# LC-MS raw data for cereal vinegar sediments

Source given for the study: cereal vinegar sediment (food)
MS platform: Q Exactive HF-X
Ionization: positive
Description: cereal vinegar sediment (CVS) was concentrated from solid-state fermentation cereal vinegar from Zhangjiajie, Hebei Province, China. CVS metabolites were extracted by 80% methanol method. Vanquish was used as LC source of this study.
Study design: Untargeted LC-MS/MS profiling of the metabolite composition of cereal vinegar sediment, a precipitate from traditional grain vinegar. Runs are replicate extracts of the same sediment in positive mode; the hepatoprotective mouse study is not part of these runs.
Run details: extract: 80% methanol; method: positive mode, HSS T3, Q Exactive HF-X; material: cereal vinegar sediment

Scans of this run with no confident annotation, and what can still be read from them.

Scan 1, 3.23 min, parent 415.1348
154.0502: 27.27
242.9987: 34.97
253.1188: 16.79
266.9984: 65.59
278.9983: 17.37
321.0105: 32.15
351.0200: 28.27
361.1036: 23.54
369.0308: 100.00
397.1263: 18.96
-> Losses from the precursor: H2O to 397.1263. Small ions: 154.0502 C7H8NO3+. No formula scored well. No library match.

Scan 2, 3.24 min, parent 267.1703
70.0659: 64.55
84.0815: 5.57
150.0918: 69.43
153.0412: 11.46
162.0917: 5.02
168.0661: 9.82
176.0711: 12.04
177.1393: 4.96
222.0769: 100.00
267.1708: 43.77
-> Small ions: 168.0661 C8H10NO3+, 150.0918 C9H12NO+, 84.0815 C5H10N+, 70.0659 C4H8N+. Commonly read as 70.0659 (proline immonium), though other structures fit. No formula scored well. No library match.

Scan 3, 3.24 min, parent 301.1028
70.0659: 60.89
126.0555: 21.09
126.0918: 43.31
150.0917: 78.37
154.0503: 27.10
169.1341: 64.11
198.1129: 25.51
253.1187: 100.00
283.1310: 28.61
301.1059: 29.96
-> Tentative composition C12H17N2O7+.
Annotated peaks: m/z 301.1059 C12H17N2O7+ (precursor); m/z 198.1129 C10H16NO3+; m/z 169.1341 C9H17N2O+; m/z 154.0503 C7H8NO3+; m/z 150.0917 C9H12NO+; m/z 126.0918 C7H12NO+; m/z 126.0555 C6H8NO2+; m/z 70.0659 C4H8N+

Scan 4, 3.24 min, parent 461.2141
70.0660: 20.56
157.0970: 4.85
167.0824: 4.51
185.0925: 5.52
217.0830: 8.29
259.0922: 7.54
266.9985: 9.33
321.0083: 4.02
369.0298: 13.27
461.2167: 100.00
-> Small ions: 167.0824 C8H11N2O2+, 70.0660 C4H8N+. Commonly read as 70.0660 (proline immonium), though other structures fit. No formula scored well. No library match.

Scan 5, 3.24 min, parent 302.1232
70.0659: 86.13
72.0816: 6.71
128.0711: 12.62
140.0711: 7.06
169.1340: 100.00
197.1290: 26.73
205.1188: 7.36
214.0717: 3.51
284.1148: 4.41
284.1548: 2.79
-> The ion is C13H20NO7+. A better scan would help confirm this. Some main peaks are unassigned, so the spectrum may be mixed.

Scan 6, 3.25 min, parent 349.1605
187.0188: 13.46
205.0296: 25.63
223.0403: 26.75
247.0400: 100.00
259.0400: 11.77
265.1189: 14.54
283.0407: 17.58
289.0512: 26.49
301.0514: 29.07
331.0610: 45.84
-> Tentative composition C14H25N2O8+. A better scan would help confirm this.

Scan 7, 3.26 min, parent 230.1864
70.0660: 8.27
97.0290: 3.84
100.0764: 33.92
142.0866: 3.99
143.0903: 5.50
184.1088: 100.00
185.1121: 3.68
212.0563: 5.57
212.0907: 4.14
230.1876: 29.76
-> Tentative composition C11H24N3O2+.

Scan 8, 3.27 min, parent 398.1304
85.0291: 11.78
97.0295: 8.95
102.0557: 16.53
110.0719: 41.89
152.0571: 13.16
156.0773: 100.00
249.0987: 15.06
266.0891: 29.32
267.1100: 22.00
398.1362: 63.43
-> Losses from the precursor: C5H8O4 to 266.0891. Ranked ion formulas (unconfirmed): C15H20N5O8+ (88% of fragment height). The first would be C15H19N5O8 as [M+H]+. If C15H20N5O8+: main product ions: 267.1100 C11H15N4O4+, 156.0773 C6H10N3O2+, 152.0571 C5H6N5O+, 110.0719 C5H8N3+, 102.0557 C4H8NO2+, 97.0295 C5H5O2+, 85.0291 C4H5O2+. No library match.

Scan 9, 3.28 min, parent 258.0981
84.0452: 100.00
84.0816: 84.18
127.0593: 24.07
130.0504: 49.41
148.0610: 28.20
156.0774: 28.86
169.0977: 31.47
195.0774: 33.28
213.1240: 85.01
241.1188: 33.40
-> Small ions: 156.0774 C6H10N3O2+, 148.0610 C5H10NO4+, 130.0504 C5H8NO3+, 84.0816 C5H10N+, 84.0452 C4H6NO+. Commonly read as 84.0816 (lysine or pipecolate immonium), 84.0452 (glutamate or glutamine fragment), though other structures fit. No formula scored well. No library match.

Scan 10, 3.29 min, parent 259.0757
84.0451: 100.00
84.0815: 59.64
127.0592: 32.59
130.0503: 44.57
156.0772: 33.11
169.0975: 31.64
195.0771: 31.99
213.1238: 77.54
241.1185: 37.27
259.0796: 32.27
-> Small ions: 130.0503 C5H8NO3+, 84.0815 C5H10N+, 84.0451 C4H6NO+. Commonly read as 84.0815 (lysine or pipecolate immonium), 84.0451 (glutamate or glutamine fragment), though other structures fit. No formula scored well. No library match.

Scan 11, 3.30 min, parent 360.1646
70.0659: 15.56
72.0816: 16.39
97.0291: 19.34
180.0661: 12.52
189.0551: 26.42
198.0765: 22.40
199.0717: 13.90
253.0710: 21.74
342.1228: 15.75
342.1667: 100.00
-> Small ions: 97.0291 C5H5O2+, 72.0816 C4H10N+, 70.0659 C4H8N+. Commonly read as 70.0659 (proline immonium), though other structures fit. No formula scored well. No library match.

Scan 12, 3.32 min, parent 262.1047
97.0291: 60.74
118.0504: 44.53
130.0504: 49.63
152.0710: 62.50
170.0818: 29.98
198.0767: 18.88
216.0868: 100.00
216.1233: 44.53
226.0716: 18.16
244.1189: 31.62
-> Small ions: 170.0818 C8H12NO3+, 152.0710 C8H10NO2+, 130.0504 C5H8NO3+, 118.0504 C4H8NO3+, 97.0291 C5H5O2+. No formula scored well. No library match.

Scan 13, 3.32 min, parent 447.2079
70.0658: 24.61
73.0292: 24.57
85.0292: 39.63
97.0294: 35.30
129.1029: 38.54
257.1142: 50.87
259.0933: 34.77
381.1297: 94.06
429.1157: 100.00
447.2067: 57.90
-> Small ions: 129.1029 C6H13N2O+, 97.0294 C5H5O2+, 85.0292 C4H5O2+, 73.0292 C3H5O2+, 70.0658 C4H8N+. Commonly read as 70.0658 (proline immonium), though other structures fit. No formula scored well. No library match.

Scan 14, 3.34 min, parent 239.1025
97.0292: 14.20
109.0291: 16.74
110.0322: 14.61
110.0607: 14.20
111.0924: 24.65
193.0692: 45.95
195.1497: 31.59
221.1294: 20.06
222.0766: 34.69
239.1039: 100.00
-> Likely formula C11H14N2O4 ([M+H]+, ion C11H15N2O4+).
Annotated peaks: m/z 239.1039 C11H15N2O4+ (precursor); m/z 222.0766 C11H12NO4+; m/z 111.0924 C6H11N2+; m/z 110.0607 C6H8NO+; m/z 109.0291 C6H5O2+; m/z 97.0292 C5H5O2+

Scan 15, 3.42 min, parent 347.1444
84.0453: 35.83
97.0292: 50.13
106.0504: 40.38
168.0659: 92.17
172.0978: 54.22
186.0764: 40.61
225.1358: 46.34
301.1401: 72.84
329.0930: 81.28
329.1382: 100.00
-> Losses from the precursor: CH2O2 to 301.1401. Small ions: 172.0978 C8H14NO3+, 106.0504 C3H8NO3+, 97.0292 C5H5O2+, 84.0453 C4H6NO+. Commonly read as 84.0453 (glutamate or glutamine fragment), though other structures fit. No formula scored well. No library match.

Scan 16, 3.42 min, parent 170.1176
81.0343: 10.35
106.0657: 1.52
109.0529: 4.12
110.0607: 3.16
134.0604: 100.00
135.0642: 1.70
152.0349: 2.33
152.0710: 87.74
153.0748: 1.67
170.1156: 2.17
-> Tentative composition C9H16NO2+. Some main peaks are unassigned, so the spectrum may be mixed.

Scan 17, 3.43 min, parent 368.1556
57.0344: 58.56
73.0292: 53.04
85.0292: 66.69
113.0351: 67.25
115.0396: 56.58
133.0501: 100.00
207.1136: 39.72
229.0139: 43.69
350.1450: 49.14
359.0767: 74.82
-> Small ions: 133.0501 C5H9O4+, 115.0396 C5H7O3+, 113.0351 C4H5N2O2+, 85.0292 C4H5O2+, 73.0292 C3H5O2+. No formula scored well. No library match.

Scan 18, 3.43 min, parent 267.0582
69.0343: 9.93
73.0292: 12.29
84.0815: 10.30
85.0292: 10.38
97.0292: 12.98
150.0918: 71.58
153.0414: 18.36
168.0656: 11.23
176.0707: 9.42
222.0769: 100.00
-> Small ions: 97.0292 C5H5O2+, 85.0292 C4H5O2+, 84.0815 C5H10N+, 73.0292 C3H5O2+, 69.0343 C4H5O+. No formula scored well. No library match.

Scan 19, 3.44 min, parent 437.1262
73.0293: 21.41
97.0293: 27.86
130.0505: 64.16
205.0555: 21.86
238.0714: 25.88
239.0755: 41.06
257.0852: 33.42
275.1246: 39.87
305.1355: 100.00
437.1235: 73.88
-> Small ions: 130.0505 C5H8NO3+, 97.0293 C5H5O2+, 73.0293 C3H5O2+. No formula scored well. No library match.

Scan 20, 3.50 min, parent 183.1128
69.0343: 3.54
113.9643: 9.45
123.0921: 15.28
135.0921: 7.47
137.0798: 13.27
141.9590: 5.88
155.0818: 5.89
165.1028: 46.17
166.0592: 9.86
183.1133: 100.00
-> Likely formula C9H14N2O2 ([M+H]+, ion C9H15N2O2+).
Annotated peaks: m/z 183.1133 C9H15N2O2+ (precursor); m/z 165.1028 C9H13N2O+; m/z 155.0818 C7H11N2O2+; m/z 135.0921 C8H11N2+; m/z 123.0921 C7H11N2+; m/z 69.0343 C4H5O+

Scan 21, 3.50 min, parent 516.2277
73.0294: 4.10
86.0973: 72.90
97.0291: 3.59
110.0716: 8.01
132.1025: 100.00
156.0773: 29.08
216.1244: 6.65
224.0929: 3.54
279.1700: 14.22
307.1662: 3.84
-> Tentative composition C20H38NO14+.
Annotated peaks: m/z 216.1244 C10H18NO4+; m/z 132.1025 C6H14NO2+; m/z 86.0973 C5H12N+; m/z 73.0294 C3H5O2+

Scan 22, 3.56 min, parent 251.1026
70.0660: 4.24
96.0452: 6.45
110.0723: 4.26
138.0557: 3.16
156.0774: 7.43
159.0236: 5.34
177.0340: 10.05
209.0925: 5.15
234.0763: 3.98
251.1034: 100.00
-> Tentative composition C12H15N2O4+.
Annotated peaks: m/z 251.1034 C12H15N2O4+ (precursor); m/z 234.0763 C12H12NO4+; m/z 209.0925 C10H13N2O3+; m/z 138.0557 C7H8NO2+; m/z 96.0452 C5H6NO+; m/z 70.0660 C4H8N+

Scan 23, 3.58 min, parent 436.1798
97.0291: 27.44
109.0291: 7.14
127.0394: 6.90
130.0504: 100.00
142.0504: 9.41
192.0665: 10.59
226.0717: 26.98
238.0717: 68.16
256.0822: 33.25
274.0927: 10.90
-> Small ions: 142.0504 C6H8NO3+, 130.0504 C5H8NO3+, 127.0394 C6H7O3+, 109.0291 C6H5O2+, 97.0291 C5H5O2+. Ranked ion formulas (unconfirmed): C18H30NO11+ (95% of fragment height). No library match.

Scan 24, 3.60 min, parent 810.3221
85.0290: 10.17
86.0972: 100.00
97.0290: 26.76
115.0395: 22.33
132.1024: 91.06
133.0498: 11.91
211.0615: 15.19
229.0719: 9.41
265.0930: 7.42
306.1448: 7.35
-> Small ions: 132.1024 C6H14NO2+, 115.0395 C5H7O3+, 97.0290 C5H5O2+, 86.0972 C5H12N+, 85.0290 C4H5O2+. Commonly read as 86.0972 (leucine or isoleucine immonium), though other structures fit. No formula scored well. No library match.

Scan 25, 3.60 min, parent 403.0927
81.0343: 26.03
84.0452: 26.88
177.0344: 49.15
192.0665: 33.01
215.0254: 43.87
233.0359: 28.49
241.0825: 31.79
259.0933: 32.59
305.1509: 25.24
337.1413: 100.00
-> Small ions: 84.0452 C4H6NO+, 81.0343 C5H5O+. Commonly read as 84.0452 (glutamate or glutamine fragment), though other structures fit. No formula scored well. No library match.

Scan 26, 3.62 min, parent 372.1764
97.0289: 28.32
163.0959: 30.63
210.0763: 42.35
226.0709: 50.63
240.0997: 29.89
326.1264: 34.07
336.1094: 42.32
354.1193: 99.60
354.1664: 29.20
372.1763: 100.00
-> Tentative composition C16H26N3O7+. The call may need more than this one scan.
Annotated peaks: m/z 372.1763 C16H26N3O7+ (precursor); m/z 354.1664 C16H24N3O6+; m/z 240.0997 C10H14N3O4+; m/z 210.0763 C10H12NO4+; m/z 97.0289 C5H5O2+

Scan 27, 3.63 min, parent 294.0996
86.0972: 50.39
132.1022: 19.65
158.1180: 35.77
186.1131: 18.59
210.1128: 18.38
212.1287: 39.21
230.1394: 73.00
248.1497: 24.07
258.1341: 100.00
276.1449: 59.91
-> Small ions: 158.1180 C8H16NO2+, 132.1022 C6H14NO2+, 86.0972 C5H12N+. Commonly read as 86.0972 (leucine or isoleucine immonium), though other structures fit. No formula scored well. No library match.

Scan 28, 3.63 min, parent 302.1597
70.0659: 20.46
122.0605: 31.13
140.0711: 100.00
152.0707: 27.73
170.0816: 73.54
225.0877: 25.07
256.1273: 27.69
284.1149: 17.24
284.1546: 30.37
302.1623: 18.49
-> Likely formula C14H23NO6 ([M+H]+, ion C14H24NO6+).
Annotated peaks: m/z 302.1623 C14H24NO6+ (precursor); m/z 170.0816 C8H12NO3+; m/z 152.0707 C8H10NO2+; m/z 140.0711 C7H10NO2+; m/z 122.0605 C7H8NO+; m/z 70.0659 C4H8N+

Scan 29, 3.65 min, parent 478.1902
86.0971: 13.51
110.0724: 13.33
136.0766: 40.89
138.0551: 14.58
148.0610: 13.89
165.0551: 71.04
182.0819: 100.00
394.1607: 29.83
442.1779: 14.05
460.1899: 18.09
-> Tentative composition C20H32NO12+.
Annotated peaks: m/z 182.0819 C9H12NO3+; m/z 165.0551 C9H9O3+; m/z 148.0610 C5H10NO4+; m/z 138.0551 C7H8NO2+; m/z 136.0766 C8H10NO+; m/z 86.0971 C5H12N+

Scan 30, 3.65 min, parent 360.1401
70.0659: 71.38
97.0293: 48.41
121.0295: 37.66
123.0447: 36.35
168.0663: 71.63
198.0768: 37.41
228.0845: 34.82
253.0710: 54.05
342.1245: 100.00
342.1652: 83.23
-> Small ions: 168.0663 C8H10NO3+, 123.0447 C7H7O2+, 97.0293 C5H5O2+, 70.0659 C4H8N+. Commonly read as 70.0659 (proline immonium), though other structures fit. No formula scored well. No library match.

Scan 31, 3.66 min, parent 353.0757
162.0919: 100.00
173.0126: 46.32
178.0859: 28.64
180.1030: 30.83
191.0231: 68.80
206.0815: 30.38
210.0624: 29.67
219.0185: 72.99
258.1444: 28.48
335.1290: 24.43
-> Losses from the precursor: C6H10O5 to 191.0231, C6H12O6 to 173.0126. No formula scored well. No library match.

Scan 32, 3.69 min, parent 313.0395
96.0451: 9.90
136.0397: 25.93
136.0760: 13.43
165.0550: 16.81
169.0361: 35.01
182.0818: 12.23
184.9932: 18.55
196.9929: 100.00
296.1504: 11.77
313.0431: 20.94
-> Small ions: 96.0451 C5H6NO+. No formula scored well. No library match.

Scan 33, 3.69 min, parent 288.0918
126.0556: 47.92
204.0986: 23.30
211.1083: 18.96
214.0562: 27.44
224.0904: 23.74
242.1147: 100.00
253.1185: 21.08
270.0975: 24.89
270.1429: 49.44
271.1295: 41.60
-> Small ions: 126.0556 C6H8NO2+. No formula scored well. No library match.

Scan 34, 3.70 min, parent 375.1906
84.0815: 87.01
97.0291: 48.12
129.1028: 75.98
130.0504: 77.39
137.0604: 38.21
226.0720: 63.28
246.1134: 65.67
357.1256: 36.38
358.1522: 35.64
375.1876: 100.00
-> Small ions: 137.0604 C8H9O2+, 130.0504 C5H8NO3+, 129.1028 C6H13N2O+, 97.0291 C5H5O2+, 84.0815 C5H10N+. Commonly read as 84.0815 (lysine or pipecolate immonium), though other structures fit. Ranked ion formulas (unconfirmed): C20H27N2O5+ (75% of fragment height). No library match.
